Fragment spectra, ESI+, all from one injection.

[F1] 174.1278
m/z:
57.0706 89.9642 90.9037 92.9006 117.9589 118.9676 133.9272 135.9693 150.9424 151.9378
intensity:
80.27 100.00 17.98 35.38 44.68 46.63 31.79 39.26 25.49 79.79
Best ion formula, uncertain: C12H16N+. Much of the strong signal is not assigned to this ion. Observed at 17 s.

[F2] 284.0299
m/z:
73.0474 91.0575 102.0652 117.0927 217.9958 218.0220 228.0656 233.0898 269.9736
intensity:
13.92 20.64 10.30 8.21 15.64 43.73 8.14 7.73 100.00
Likely inorganic or metal-containing ion. A better scan would help confirm this. Confidence 0.78. Observed at 10 s.

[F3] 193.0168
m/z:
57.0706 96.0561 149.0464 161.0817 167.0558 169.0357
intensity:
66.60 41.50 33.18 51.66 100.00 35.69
Reads as magnesium adduct ion (MgC8H9O2S+). A better scan would help confirm this. Confidence 0.92. Observed at 11 s.

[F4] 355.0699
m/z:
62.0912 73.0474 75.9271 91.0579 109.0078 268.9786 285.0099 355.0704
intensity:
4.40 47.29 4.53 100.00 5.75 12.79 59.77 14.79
Likely siloxane background ion. Confidence 0.95. Observed at 11 s.

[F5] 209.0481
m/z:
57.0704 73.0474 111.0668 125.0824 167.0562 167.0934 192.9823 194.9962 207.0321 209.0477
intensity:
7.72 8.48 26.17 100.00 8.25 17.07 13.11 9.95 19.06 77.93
Likely siloxane background ion. A better scan would help confirm this. Confidence 0.93. Observed at 14 s.

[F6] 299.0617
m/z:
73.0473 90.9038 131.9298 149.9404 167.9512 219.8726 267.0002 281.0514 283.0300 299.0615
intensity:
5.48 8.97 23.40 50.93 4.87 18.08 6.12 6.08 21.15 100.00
Likely inorganic or metal-containing ion. A better scan would help confirm this. Confidence 0.78. Observed at 19 s.

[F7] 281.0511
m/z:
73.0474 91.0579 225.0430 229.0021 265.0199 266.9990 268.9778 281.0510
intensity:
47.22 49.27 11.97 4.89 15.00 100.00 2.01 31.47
Likely siloxane background ion. Confidence 0.95. Observed at 14 s.

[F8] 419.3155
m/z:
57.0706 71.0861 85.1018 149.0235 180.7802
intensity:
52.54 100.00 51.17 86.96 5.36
Likely formula C26H42O4 ([M+H]+, ion C26H43O4+). Confidence 0.98. Observed at 10 s.
Possible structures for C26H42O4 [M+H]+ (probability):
  Diisononyl phthalate, CC(C)CCCCCCOC(=O)c1ccccc1C(=O)OCCCCCCC(C)C, p=0.30
  Bis(3,5,5-trimethylhexyl) phthalate, CC(CCOC(=O)c1ccccc1C(=O)OCCC(C)CC(C)(C)C)CC(C)(C)C, p=0.05
  bis(2,4-dimethylheptyl) benzene-1,2-dicarboxylate, CCCC(C)CC(C)COC(=O)c1ccccc1C(=O)OCC(C)CC(C)CCC, p=0.03
  not listed, p=0.62

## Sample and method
Source given for the study: environmental samples
Acquired on: Q Exactive
Method: LC-MS/MS positive mode, Q Exactive
Setting: shipboard incubation experiment
Material: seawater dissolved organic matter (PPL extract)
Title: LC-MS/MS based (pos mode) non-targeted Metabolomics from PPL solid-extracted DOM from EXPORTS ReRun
